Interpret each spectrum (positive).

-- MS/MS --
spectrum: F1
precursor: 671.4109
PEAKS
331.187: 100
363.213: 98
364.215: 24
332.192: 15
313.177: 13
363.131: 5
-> Tentative composition C37H60NaO9+. Elutes at 335 s.

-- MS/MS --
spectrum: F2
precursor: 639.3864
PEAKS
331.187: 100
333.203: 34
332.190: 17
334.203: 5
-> Tentative composition C36H56NaO8+. A better scan would help confirm this. Elutes at 335 s.

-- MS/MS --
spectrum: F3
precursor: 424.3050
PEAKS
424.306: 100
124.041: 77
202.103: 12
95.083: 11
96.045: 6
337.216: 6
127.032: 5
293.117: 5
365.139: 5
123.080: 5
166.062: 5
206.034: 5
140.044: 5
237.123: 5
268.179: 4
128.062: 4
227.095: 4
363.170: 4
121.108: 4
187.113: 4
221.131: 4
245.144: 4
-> Likely formula C24H41NO5 ([M+H]+, ion C24H42NO5+). Elutes at 355 s.
Chance of each structure for C24H41NO5 [M+H]+: 2-[2-(2,5-dioxopyrrol-1-yl)ethoxy]ethyl hexadecanoate, CCCCCCCCCCCCCCCC(=O)OCCOCCN1C(=O)C=CC1=O: 0.20; other: 0.80

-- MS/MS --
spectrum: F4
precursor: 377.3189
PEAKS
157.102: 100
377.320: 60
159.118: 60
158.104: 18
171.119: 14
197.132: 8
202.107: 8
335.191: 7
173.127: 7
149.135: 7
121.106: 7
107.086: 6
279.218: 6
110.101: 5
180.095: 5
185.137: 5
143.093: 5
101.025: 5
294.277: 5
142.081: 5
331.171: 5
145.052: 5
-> Tentative composition C28H41+. Elutes at 356 s.

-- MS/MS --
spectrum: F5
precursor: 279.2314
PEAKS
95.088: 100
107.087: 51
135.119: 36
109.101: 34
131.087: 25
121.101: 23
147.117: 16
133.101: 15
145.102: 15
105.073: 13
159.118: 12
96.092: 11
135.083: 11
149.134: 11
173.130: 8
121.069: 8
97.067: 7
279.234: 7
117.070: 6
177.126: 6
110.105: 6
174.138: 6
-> The ion is C18H31O2+. A better scan would help confirm this. Some main peaks are unassigned, so the spectrum may be mixed. Elutes at 358 s.

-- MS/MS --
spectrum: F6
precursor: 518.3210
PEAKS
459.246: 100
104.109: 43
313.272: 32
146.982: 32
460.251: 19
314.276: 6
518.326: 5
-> The ion is C24H50NNaO7P+. A better scan would help confirm this. Elutes at 361 s.

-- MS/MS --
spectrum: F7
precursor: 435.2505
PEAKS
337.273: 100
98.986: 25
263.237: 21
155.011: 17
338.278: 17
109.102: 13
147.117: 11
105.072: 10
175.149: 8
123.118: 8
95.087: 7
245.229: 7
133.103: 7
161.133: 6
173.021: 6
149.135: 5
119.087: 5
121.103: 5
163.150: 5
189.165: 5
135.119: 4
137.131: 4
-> A weak lead: LPA 18:2, C21H39O7P, [M+H]+. Elutes at 362 s.

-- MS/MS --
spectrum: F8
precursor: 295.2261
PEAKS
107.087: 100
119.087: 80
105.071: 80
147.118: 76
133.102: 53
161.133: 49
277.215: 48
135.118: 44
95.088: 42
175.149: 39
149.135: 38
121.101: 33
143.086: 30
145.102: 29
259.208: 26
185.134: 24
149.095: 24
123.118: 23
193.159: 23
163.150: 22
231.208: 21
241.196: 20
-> The ion is C18H31O3+. Elutes at 367 s.

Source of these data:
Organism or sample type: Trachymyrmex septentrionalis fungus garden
Mass spectrometer: maXis
This injection: extract: dichloromethane:methanol 2:1; material: fungus garden; method: C18 reversed phase, ESI positive, maXis Q-TOF
Project: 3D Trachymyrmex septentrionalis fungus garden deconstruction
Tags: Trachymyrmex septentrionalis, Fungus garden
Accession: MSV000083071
